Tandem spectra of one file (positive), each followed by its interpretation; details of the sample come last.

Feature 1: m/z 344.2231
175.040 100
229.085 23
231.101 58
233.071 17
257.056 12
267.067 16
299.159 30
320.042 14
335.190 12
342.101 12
Best ion formula, uncertain: C21H30NO3+. (p = 0.62). Elutes at 8.2 min.
Assigned peaks: 231.101: C14H15O3+ (C7H15N lost); 229.085: C14H13O3+ (C7H17N lost); 175.040: C10H7O3+ (C11H23N lost)

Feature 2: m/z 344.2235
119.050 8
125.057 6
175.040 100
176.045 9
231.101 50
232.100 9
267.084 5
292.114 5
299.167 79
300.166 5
Best ion formula, uncertain: C21H30NO3+. (p = 0.62). Elutes at 8.1 min.
Chance of each structure for C21H26O3 [M+NH4]+: 7-(cyclohexylmethoxy)-8-(3-methylbut-2-enyl)chromen-2-one, CC(C)=CCc1c(OCC2CCCCC2)ccc2ccc(=O)oc12, p=0.30; not listed, p=0.70
Assigned peaks: 299.167: C19H23O3+ (C2H7N lost); 231.101: C14H15O3+ (C7H15N lost); 175.040: C10H7O3+ (C11H23N lost); 119.050: C8H7O+

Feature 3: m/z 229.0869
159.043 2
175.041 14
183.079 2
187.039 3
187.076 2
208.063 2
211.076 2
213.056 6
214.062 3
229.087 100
Ion C14H13O3+, likely [M+H]+ of C14H12O3; structure open. (p = 0.96). Elutes at 8.2 min.
Chance of each structure for C14H12O3 [M+H]+: Seselin, CC1(C)C=Cc2c(ccc3ccc(=O)oc23)O1, p=0.19; Xanthyletin, CC1(C)C=Cc2cc3ccc(=O)oc3cc2O1, p=0.11; not listed, p=0.70
Assigned peaks: 229.087: precursor; 213.056: C13H9O3+ (CH4 lost); 211.076: C14H11O2+ (H2O lost); 187.076: C12H11O2+ (C2H2O lost); 187.039: C11H7O3+ (C3H6 lost); 183.079: C13H11O+ (CH2O2 lost); 159.043: C10H7O2+ (C4H6O lost)

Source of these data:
Species: Citrus sinensis
Acquired on: maXis 4G
Preparation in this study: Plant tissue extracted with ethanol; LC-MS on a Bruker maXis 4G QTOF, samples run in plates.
Strain: Hamlin
Genotype: rootstock: Swingle
Hlb disease rating: 1
Material: Roots
Project: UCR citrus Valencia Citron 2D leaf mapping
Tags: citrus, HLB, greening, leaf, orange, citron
